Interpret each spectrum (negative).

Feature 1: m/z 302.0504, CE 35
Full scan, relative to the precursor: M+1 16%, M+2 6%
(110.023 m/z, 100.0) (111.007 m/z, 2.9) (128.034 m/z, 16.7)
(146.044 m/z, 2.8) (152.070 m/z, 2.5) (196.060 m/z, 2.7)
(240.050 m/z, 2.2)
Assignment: The ion is C11H12NO9-. Another ion of the same compound would help confirm this. Observed at 761 s.

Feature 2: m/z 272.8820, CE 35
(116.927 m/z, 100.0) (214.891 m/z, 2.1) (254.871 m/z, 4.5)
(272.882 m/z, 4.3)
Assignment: Likely inorganic or metal-containing ion. Confidence 0.65. Observed at 764 s.

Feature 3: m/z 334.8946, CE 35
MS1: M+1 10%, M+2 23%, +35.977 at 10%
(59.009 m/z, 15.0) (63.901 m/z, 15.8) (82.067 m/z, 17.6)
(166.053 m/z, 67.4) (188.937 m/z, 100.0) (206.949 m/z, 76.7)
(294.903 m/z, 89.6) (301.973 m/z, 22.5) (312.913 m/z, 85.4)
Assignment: Likely inorganic or metal-containing ion. Confidence 0.80. Observed at 771 s.

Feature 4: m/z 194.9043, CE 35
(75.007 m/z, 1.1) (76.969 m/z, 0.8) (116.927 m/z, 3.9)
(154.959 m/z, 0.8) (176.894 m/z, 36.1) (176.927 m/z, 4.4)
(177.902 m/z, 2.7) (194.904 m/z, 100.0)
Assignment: Likely inorganic or metal-containing ion. Confidence 0.80. Observed at 777 s.

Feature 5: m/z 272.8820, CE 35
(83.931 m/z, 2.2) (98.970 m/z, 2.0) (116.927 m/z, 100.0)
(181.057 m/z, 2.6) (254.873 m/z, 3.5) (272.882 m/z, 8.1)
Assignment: Likely inorganic or metal-containing ion. A better scan would help confirm this. Confidence 0.78. Observed at 794 s.

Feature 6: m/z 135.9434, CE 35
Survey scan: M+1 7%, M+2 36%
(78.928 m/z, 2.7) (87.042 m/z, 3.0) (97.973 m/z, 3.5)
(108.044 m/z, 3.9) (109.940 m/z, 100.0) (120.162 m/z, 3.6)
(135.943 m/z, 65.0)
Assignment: Likely inorganic or metal-containing ion. Confidence 0.65. Observed at 794 s.

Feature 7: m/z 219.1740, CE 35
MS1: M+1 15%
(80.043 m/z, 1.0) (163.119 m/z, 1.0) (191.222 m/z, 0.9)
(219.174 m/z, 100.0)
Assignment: Tentative composition C15H23O-. Observed at 797 s.

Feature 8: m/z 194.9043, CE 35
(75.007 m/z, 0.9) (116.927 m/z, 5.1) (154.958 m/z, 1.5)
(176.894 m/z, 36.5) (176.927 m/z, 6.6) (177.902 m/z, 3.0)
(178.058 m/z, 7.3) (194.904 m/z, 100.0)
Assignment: Likely inorganic or metal-containing ion. Confidence 0.80. Observed at 800 s.

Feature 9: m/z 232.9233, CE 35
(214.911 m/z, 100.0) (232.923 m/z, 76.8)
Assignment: Likely inorganic or metal-containing ion. Confidence 0.65. Observed at 800 s.

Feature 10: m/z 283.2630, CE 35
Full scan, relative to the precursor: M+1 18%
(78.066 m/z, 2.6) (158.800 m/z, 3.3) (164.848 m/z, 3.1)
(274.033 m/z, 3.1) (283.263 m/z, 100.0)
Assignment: The ion is C18H35O2-. Observed at 804 s.

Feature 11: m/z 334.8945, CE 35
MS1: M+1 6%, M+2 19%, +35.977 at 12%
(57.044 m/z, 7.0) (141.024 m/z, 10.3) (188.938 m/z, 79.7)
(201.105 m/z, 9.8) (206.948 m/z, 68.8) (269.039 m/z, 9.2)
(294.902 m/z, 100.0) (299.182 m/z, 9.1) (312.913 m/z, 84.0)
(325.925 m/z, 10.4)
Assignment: Likely inorganic or metal-containing ion. Confidence 0.80. Observed at 804 s.

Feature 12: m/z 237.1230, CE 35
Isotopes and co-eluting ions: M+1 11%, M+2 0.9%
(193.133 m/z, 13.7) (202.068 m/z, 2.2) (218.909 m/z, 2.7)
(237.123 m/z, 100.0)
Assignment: Tentative composition C12H17N2O3-. A better scan would help confirm this. Observed at 810 s.

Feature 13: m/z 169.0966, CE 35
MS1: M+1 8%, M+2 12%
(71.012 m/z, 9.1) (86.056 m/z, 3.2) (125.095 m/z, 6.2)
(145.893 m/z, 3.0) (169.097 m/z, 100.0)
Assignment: The ion is C8H13N2O2-. A better scan would help confirm this. Observed at 813 s.

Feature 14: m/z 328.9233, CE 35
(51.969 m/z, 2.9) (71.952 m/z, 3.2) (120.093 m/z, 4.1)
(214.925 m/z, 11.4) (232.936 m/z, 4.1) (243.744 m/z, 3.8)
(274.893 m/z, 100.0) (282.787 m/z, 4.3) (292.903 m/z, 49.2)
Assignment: Likely inorganic or metal-containing ion. Confidence 0.80. Observed at 824 s.

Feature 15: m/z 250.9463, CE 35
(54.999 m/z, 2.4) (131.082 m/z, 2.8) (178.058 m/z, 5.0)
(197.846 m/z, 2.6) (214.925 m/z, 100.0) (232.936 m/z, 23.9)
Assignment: Likely inorganic or metal-containing ion. A better scan would help confirm this. Confidence 0.78. Observed at 827 s.

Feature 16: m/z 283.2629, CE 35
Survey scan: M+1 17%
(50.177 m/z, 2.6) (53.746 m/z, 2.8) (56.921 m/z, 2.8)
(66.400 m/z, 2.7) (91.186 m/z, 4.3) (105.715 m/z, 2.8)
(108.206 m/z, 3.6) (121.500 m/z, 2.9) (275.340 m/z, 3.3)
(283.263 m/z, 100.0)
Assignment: Tentative composition C18H35O2-. A better scan would help confirm this. Observed at 830 s.

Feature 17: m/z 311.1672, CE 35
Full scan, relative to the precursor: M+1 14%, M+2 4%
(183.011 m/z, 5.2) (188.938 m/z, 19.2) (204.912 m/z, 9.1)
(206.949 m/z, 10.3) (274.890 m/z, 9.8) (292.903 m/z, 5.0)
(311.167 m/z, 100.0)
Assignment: Ion C17H27O3S-, likely [M-H]- of C17H28O3S; structure open. Observed at 830 s.

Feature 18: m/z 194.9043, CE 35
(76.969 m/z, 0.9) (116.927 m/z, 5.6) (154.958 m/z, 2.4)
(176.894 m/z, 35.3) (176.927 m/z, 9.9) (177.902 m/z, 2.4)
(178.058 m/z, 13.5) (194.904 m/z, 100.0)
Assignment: Likely inorganic or metal-containing ion. Confidence 0.80. Observed at 837 s.

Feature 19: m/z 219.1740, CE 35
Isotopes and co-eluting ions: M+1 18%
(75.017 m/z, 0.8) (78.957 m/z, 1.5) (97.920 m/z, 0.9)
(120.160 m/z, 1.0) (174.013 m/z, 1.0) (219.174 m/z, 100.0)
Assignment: Tentative composition C15H23O-. Observed at 847 s.

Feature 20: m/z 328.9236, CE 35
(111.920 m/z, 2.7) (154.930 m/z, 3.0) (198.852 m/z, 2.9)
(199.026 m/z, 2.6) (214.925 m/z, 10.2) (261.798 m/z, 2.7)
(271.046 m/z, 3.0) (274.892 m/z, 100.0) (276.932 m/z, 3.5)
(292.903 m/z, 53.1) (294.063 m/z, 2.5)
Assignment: Likely inorganic or metal-containing ion. Confidence 0.80. Observed at 850 s.

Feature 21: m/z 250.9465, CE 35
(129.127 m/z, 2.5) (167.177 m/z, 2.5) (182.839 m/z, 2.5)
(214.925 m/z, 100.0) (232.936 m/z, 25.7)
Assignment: Likely inorganic or metal-containing ion. A better scan would help confirm this. Confidence 0.78. Observed at 857 s.

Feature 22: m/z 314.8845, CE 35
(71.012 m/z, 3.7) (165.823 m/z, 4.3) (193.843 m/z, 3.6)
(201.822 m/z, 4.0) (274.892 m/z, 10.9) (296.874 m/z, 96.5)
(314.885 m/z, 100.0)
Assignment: Likely inorganic or metal-containing ion. Confidence 0.65. Observed at 857 s.

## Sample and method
Sample origin: Mus musculus
Mass spectrometer: Thermo Q Exactive Orbitrap
Sample: method: HILIC, polarity switching, 13C-glucose tracing; material: placenta; genotype: Akita (diabetic dam); chromatography: HILIC; SeQuant ZIC-HILIC (150 x 2.1mm,5um)
Study: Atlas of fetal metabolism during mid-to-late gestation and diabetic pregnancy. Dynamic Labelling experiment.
